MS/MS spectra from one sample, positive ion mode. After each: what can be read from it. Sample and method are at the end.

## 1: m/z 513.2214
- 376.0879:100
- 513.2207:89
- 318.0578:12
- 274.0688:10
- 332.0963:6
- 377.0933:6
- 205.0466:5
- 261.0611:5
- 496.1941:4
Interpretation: Tentative composition C25H34N2NaO8+. This ion alone may not settle the call. Retention 1.7 min.
Peak formulas, by exact mass: m/z 205.0466 C9H10NaO4+; m/z 261.0611 C10H13O8+; m/z 274.0688 C12H13NNaO5+; m/z 318.0578 C13H13NNaO7+; m/z 496.1941 C25H31NNaO8+; m/z 513.2207 precursor

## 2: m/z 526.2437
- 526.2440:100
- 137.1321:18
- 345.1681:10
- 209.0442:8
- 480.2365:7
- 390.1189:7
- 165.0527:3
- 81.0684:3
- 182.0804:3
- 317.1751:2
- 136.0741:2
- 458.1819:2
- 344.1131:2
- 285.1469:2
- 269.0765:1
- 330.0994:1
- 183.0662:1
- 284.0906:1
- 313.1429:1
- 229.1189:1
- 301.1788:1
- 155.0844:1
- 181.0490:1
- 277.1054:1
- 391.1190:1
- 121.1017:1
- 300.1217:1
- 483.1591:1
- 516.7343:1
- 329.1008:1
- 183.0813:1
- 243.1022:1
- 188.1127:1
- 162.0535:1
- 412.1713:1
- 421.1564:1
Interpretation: Likely formula C29H35NO8 ([M+H]+, ion C29H36NO8+). Retention 1.7 min.
Peak formulas, by exact mass: m/z 121.1017 C9H13+; m/z 137.1321 C10H17+; m/z 155.0844 C12H11+; m/z 181.0490 C9H9O4+; m/z 182.0804 C9H12NO3+; m/z 209.0442 C10H9O5+; m/z 243.1022 C15H15O3+; m/z 277.1054 C15H17O5+; m/z 284.0906 C16H14NO4+; m/z 285.1469 C18H21O3+; m/z 300.1217 C17H18NO4+; m/z 301.1788 C19H25O3+; m/z 313.1429 C19H21O4+; m/z 317.1751 C19H25O4+; m/z 329.1008 C18H17O6+; m/z 344.1131 C18H18NO6+; m/z 345.1681 C20H25O5+; m/z 390.1189 C19H20NO8+; m/z 458.1819 C24H28NO8+; m/z 480.2365 C28H34NO6+; m/z 526.2440 precursor

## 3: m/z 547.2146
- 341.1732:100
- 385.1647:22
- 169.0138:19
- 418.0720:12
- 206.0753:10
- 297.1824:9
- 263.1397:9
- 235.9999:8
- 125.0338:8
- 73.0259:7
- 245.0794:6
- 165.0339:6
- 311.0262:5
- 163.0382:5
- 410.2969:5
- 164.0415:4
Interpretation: Tentative composition C26H36NaO11+. Retention 1.6 min.
Peak formulas, by exact mass: m/z 163.0382 C9H7O3+; m/z 245.0794 C14H13O4+; m/z 263.1397 C17H20NaO+; m/z 297.1824 C18H26NaO2+; m/z 385.1647 C22H25O6+

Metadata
Organism or sample type: Thapsia garganica
Preparation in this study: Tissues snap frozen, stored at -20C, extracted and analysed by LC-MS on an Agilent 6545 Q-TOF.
Data set: Thapsia Chemical Defense
